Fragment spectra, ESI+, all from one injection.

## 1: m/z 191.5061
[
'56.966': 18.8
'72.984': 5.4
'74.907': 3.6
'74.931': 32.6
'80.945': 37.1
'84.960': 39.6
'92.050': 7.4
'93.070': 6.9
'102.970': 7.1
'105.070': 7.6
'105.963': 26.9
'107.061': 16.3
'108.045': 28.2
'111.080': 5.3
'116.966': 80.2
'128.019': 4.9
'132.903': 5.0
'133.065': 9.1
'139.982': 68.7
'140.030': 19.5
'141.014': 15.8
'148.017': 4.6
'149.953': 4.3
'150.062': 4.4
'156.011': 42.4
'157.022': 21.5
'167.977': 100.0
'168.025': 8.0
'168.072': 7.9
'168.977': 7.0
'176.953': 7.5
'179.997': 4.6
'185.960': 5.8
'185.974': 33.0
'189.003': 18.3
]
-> No annotation. tR 2.8 min.

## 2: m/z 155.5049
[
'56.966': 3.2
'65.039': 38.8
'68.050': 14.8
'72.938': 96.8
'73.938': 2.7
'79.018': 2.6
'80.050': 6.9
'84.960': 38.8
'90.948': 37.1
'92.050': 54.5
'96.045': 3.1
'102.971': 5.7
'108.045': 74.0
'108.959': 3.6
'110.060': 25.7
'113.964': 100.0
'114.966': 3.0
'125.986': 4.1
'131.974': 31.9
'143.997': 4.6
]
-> Likely inorganic or metal-containing ion. This scan alone may not settle the call. Confidence 0.78. tR 2.8 min.

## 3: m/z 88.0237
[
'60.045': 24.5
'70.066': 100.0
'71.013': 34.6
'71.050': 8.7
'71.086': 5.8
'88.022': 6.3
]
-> Unknown. tR 2.9 min.

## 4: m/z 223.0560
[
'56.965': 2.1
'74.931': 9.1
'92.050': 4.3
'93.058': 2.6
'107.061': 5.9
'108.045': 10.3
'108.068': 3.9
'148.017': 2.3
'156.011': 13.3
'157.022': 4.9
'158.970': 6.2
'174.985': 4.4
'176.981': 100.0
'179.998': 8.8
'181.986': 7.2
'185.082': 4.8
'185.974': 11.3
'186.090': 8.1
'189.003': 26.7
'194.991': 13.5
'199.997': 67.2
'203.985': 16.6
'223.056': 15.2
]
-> Unknown. tR 2.8 min.

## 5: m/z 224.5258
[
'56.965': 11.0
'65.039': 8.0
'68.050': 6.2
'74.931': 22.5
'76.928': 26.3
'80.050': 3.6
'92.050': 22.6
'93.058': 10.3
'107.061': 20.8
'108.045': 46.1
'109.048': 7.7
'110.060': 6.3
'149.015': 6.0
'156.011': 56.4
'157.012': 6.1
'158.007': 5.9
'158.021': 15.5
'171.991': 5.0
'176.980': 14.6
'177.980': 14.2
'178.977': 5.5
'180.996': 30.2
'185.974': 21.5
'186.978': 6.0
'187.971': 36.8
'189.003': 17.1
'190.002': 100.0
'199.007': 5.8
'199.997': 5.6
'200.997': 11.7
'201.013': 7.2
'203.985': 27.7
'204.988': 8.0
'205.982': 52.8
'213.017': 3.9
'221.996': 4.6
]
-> No confident match or formula. tR 2.8 min.

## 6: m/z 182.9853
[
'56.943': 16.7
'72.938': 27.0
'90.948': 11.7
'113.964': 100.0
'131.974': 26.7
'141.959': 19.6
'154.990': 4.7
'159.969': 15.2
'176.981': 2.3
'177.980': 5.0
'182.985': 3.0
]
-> Likely inorganic or metal-containing ion. Confidence 0.80. tR 2.9 min.

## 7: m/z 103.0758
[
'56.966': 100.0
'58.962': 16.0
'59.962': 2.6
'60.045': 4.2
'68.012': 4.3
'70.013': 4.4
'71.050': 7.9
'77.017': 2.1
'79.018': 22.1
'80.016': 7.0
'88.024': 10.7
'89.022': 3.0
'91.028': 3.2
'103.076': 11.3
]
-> Small ions: 71.050 C4H7O+. tR 2.9 min.

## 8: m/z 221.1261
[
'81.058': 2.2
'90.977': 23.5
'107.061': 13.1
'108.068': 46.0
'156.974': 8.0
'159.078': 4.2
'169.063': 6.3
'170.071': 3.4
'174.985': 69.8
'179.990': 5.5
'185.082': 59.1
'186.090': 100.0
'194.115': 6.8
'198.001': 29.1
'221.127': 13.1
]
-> Losses from the precursor: H2O + NH3 to 186.090. tR 2.8 min.

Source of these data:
Instrument: Q Exactive Plus
Preparation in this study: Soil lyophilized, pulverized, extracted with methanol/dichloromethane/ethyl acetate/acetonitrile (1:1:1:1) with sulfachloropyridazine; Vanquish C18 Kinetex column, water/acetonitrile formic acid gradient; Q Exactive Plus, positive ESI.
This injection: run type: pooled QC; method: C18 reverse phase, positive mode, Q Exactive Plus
Study: Universtiy of Oklahoma USA soils 2019
Keywords: soil, citizen science
